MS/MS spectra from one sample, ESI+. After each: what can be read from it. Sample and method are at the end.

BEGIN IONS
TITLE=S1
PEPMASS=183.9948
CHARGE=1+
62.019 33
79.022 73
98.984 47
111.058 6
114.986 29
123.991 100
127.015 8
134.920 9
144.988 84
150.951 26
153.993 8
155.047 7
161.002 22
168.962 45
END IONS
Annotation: Likely inorganic or metal-containing ion. Estimated probability 0.80. Retention 1.9 min.

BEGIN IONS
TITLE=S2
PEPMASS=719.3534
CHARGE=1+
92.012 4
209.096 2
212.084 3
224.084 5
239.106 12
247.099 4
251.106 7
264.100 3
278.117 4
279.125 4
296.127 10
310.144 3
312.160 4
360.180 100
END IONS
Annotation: Possibly a dimer of the ion at 360.180. Formula candidates: C34H55O16+ 0.10. Retention 1.9 min.

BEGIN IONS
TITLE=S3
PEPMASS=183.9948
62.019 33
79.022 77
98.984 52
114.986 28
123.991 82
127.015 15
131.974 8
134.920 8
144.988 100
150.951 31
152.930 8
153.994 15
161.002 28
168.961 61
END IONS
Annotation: Likely inorganic or metal-containing ion. Estimated probability 0.80. Retention 1.9 min.

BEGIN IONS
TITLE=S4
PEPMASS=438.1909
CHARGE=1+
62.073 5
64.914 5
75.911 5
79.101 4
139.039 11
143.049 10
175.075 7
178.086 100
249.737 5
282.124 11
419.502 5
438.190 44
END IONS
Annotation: Formula candidates: C25H28NO6+ 0.56. The first would be C25H27NO6 as [M+H]+. If C25H28NO6+: fragment formulas: 178.086 C10H12NO2+, 175.075 C11H11O2+, 143.049 C10H7O+, 139.039 C7H7O3+. Retention 1.9 min.

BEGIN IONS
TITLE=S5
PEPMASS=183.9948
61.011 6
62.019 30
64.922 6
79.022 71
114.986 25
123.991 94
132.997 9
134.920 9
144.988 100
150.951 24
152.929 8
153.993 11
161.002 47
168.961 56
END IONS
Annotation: Likely inorganic or metal-containing ion. Estimated probability 0.80. Retention 2.0 min.

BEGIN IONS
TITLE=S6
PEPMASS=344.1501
137.060 31 C8H9O2+
143.049 17 C10H7O+
175.074 25 C11H11O2+
178.086 25 C10H12NO2+
192.101 14 C11H14NO2+
206.081 100 C11H12NO3+
207.080 15 C15H11O+
220.097 19 C12H14NO3+
248.106 14 C17H14NO+ (C2H8O4 lost)
249.114 16 C14H17O4+ (C5H5NO lost)
280.133 57 C18H18NO2+ (CH2O2 + H2O lost)
299.126 56 C18H19O4+ (CH3NO lost)
312.159 47
344.148 36 C19H22NO5+ precursor
END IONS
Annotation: Tentatively N-formylreticuline, COc1ccc(CC2c3cc(O)c(OC)cc3CCN2C=O)cc1O or a related isomer (C19H21NO5, [M+H]+). Class: Isoquinolines and derivatives. Estimated probability 0.70. Retention 2.0 min.

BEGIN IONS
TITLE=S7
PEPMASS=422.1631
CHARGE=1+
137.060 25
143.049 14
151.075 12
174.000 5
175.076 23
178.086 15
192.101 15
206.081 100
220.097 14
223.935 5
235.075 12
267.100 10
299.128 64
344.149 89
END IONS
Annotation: Formula candidates: C21H28NO6S+ 0.37; C24H24NO6+ 0.11. Retention 2.0 min.

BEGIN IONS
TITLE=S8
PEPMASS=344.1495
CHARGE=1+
137.059 37 C8H9O2+
143.049 22 C10H7O+
151.075 15 C9H11O2+
175.075 24 C11H11O2+
178.086 26 C10H12NO2+
192.101 14 C11H14NO2+
206.081 100 C11H12NO3+
207.079 8 C15H11O+
220.096 18 C12H14NO3+
235.074 11 C16H11O2+
239.106 7 C16H15O2+
267.101 11 C17H15O3+ (C2H7NO2 lost)
299.127 57 C18H19O4+ (CH3NO lost)
344.148 64 C19H22NO5+ precursor
END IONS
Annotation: Tentatively N-formylreticuline, COc1ccc(CC2c3cc(O)c(OC)cc3CCN2C=O)cc1O or a related isomer (C19H21NO5, [M+H]+). Class: Isoquinolines and derivatives. Estimated probability 0.70. Retention 2.0 min.

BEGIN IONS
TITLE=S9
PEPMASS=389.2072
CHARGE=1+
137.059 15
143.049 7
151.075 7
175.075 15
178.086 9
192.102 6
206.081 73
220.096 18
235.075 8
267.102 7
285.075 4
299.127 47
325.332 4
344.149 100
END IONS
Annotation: Neutral losses: C2H7N to 344.149. Formula candidates: C21H29N2O5+ 0.42. Retention 2.1 min.

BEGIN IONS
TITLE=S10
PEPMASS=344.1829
137.059 35 C8H9O2+
143.049 19 C10H7O+
151.075 16 C9H11O2+
175.075 30 C11H11O2+
178.086 24 C10H12NO2+
192.101 13 C11H14NO2+
206.081 100 C11H12NO3+
220.096 17 C12H14NO3+
264.115 19
280.136 16 C18H18NO2+ (C2H8O2 lost)
295.132 33 C19H19O3+ (CH7NO lost)
299.127 50 C18H19O4+ (C2H7N lost)
312.159 15 C19H22NO3+ (CH4O lost)
344.186 17 C20H26NO4+ precursor
END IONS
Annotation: Tentative composition C20H26NO4+. Estimated probability 0.83. Retention 2.1 min.

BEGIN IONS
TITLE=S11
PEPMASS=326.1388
107.139 5
116.861 5
233.083 5
250.087 15 C16H12NO2+ (C3H8O2 lost)
262.087 10 C17H12NO2+ (C2H8O2 lost)
263.094 7
266.119 7 C17H16NO2+ (C2H4O2 lost)
278.082 9 C17H12NO3+ (C2H8O lost)
292.096 6 C18H14NO3+ (CH6O lost)
294.112 80 C18H16NO3+ (CH4O lost)
295.096 10 C18H15O4+ (CH5N lost)
326.138 100 C19H20NO4+ precursor
END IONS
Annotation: Ion C19H20NO4+, likely [M+H]+ of C19H19NO4; structure open. Estimated probability 0.76. Retention 2.1 min.
Possible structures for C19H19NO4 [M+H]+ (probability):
- 0.18 COC(=O)c1ccccc1C1=NCCc2cc(OC)c(OC)cc21
- 0.06 COc1cc2ccnc(C(OC)c3ccc(O)cc3)c2cc1OC (in silico)
- 0.04 COC(=O)c1cc(OC)c(OC)cc1C1=NCCc2ccccc21
- 0.72 something else

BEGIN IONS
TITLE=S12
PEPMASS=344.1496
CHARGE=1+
137.060 41 C8H9O2+
143.049 18 C10H7O+
151.075 19 C9H11O2+
175.076 23 C11H11O2+
178.086 25 C10H12NO2+
206.081 100 C11H12NO3+
220.096 18 C12H14NO3+
264.114 25
280.108 16
280.134 30 C18H18NO2+ (CH2O2 + H2O lost)
295.132 57
299.128 45 C18H19O4+ (CH3NO lost)
312.158 30
344.148 58 C19H22NO5+ precursor
END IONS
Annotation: Tentatively N-formylreticuline, COc1ccc(CC2c3cc(O)c(OC)cc3CCN2C=O)cc1O or a related isomer (C19H21NO5, [M+H]+). Class: Isoquinolines and derivatives. Estimated probability 0.69. Retention 2.1 min.

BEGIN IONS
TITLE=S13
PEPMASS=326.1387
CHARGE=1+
135.925 3
163.122 3
204.081 5 C15H10N+
222.091 5 C15H12NO+
232.075 4 C16H10NO+ (C3H10O3 lost)
250.086 12 C16H12NO2+ (C3H8O2 lost)
261.079 4
262.085 16 C17H12NO2+ (C2H8O2 lost)
266.117 9 C17H16NO2+ (C2H4O2 lost)
278.081 8 C17H12NO3+ (C2H8O lost)
279.088 5
294.112 96 C18H16NO3+ (CH4O lost)
298.141 5
326.138 100 C19H20NO4+ precursor
END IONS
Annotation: Ion C19H20NO4+, likely [M+H]+ of C19H19NO4; structure open. Estimated probability 0.75. Retention 2.2 min.
Possible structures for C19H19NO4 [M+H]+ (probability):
- 0.18 COC(=O)c1ccccc1C1=NCCc2cc(OC)c(OC)cc21
- 0.06 COc1cc2ccnc(C(OC)c3ccc(O)cc3)c2cc1OC (in silico)
- 0.04 COC(=O)c1cc(OC)c(OC)cc1C1=NCCc2ccccc21
- 0.72 something else

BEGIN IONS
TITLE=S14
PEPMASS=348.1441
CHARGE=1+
82.046 3
108.114 3
211.073 3
231.052 15
246.076 100 C13H12NO4+
272.236 3
348.144 88 C18H22NO6+ precursor
END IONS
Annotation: Composition C18H22NO6+; not identified further. A better scan would help confirm this. Estimated probability 0.95. Retention 2.2 min.
Possible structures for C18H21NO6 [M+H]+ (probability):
- 0.06 COc1cc2nc3occc3c(OC)c2cc1OCC(O)C(C)(C)O
- 0.05 COc1cc2c(OC)c3ccoc3nc2cc1OCC(O)C(C)(C)O
- 0.89 something else

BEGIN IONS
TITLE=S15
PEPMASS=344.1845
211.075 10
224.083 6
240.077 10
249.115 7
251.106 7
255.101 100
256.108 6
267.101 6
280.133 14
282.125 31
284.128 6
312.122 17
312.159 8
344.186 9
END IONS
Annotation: Likely metal adduct ion. Estimated probability 0.53. Retention 2.2 min.

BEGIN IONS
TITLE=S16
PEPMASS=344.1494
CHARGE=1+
211.074 9 C14H11O2+
224.083 4
240.079 11
249.115 4
251.106 10 C17H15O2+ (C2H7NO3 lost)
254.116 4
255.101 100 C16H15O3+ (C3H7NO2 lost)
256.108 6
267.102 6 C17H15O3+ (C2H7NO2 lost)
280.133 13 C18H18NO2+ (CH2O2 + H2O lost)
282.124 38
312.122 18 C18H18NO4+ (CH4O lost)
312.159 8
344.149 11 C19H22NO5+ precursor
END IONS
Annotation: Ion C19H22NO5+, likely [M+H]+ of C19H21NO5; structure open. Estimated probability 0.80. Retention 2.3 min.

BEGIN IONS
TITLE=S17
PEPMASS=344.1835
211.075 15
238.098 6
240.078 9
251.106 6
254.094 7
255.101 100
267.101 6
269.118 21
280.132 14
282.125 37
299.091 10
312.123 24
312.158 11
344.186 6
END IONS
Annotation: Likely metal adduct ion. Estimated probability 0.53. Retention 2.3 min.

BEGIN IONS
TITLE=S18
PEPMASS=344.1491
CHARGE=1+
211.074 12 C14H11O2+
238.098 13
240.078 8
251.106 8 C17H15O2+ (C2H7NO3 lost)
254.095 19
255.101 100 C16H15O3+ (C3H7NO2 lost)
256.109 7
269.117 32 C17H17O3+ (C2H5NO2 lost)
280.131 13
282.125 35
299.091 8 C17H15O5+ (C2H7N lost)
312.123 44 C18H18NO4+ (CH4O lost)
312.159 14
344.149 20 C19H22NO5+ precursor
END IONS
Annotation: Ion C19H22NO5+, likely [M+H]+ of C19H21NO5; structure open. Estimated probability 0.80. Retention 2.3 min.

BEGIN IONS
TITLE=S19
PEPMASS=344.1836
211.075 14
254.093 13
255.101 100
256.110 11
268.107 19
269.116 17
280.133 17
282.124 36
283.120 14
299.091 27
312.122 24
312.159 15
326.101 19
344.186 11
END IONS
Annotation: Likely metal adduct ion. Estimated probability 0.53. Retention 2.3 min.

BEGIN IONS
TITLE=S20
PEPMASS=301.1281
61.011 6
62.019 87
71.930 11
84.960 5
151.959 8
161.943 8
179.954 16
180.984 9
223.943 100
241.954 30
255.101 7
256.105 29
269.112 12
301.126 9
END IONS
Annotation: Tentative composition C17H18NO4+. The selected precursor is its M+1 isotope peak. Retention 2.7 min.

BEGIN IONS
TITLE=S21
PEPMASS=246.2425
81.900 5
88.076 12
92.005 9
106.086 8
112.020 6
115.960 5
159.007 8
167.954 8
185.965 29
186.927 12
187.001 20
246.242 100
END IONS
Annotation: Composition C14H32NO2+; not identified further. Retention 2.7 min.

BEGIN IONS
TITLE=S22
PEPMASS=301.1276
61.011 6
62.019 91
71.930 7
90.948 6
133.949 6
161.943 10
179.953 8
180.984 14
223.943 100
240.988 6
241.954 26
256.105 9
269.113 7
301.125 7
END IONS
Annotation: Tentative composition C17H18NO4+. The selected precursor is its M+1 isotope peak. Retention 2.8 min.

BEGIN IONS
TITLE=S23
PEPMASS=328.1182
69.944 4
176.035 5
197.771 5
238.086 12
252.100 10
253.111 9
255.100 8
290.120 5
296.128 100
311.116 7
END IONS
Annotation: Formula candidates: C18H18NO5+ 0.88. The first would be C18H17NO5 as [M+H]+. If C18H18NO5+: main product ions: 255.100 C16H15O3+, 252.100 C16H14NO2+, 238.086 C15H12NO2+, 176.035 C9H6NO3+. Retention 2.8 min.

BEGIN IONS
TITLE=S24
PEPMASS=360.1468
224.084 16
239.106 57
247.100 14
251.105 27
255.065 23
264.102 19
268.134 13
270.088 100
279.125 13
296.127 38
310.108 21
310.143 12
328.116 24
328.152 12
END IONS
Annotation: Likely metal adduct ion. Estimated probability 0.69. Retention 2.9 min.

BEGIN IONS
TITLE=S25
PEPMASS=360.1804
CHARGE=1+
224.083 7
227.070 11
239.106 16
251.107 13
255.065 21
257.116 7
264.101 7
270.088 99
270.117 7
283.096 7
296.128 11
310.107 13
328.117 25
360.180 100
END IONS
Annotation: Likely metal adduct ion. Estimated probability 0.69. Retention 2.9 min.

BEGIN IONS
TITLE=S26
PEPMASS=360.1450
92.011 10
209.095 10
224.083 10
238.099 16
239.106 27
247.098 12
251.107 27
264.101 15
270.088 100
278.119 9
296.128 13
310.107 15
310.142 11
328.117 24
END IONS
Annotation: Likely metal adduct ion. Estimated probability 0.69. Retention 3.0 min.

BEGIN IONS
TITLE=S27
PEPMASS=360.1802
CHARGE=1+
224.082 5
238.099 5
239.106 24 C16H15O2+
247.098 5 C14H15O4+
248.107 5 C17H14NO+
251.107 9 C17H15O2+
270.088 24
278.117 5 C18H16NO2+ (C2H10O3 lost)
279.125 5
296.126 15 C18H18NO3+ (C2H8O2 lost)
310.143 5 C19H20NO3+ (CH6O2 lost)
312.159 5 C19H22NO3+ (CH4O2 lost)
328.116 7
360.180 100 C20H26NO5+ precursor
END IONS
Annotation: Ion C20H26NO5+, likely [M+H]+ of C20H25NO5; structure open. A better scan would help confirm this. Estimated probability 0.89. Retention 3.0 min.

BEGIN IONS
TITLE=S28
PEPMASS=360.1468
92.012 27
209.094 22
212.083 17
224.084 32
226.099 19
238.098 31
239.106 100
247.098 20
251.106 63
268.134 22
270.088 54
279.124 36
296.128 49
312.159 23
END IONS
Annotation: Formula candidates: C19H22NO6+ 0.28. Retention 3.0 min.

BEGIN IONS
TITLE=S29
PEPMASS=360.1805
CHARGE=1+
195.079 4 C14H11O+
224.083 5
225.090 6 C15H13O2+
239.105 18 C16H15O2+
247.099 6
251.105 17 C17H15O2+
264.102 5 C17H14NO2+ (C3H12O3 lost)
266.117 5 C17H16NO2+ (C3H10O3 lost)
270.088 5
279.126 5
296.127 15 C18H18NO3+ (C2H8O2 lost)
310.144 5 C19H20NO3+ (CH6O2 lost)
312.160 5 C19H22NO3+ (CH4O2 lost)
360.180 100 C20H26NO5+ precursor
END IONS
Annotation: Ion C20H26NO5+, likely [M+H]+ of C20H25NO5; structure open. A better scan would help confirm this. Estimated probability 0.88. Retention 3.1 min.

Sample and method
Acquired on: LTQ Orbitrap
Study design: A library of pure natural compounds isolated from plants by a company, run as standards for MS/MS spectral reference. No biological comparison is designed.
Preparation in this study: Pure compounds analysed on an LTQ Orbitrap in positive ionisation mode.
Run type: standard
Material: pure plant-derived natural compound
Method: LTQ Orbitrap, positive mode
Project: MSMS-Chooser-[PF021361-STds]
Repository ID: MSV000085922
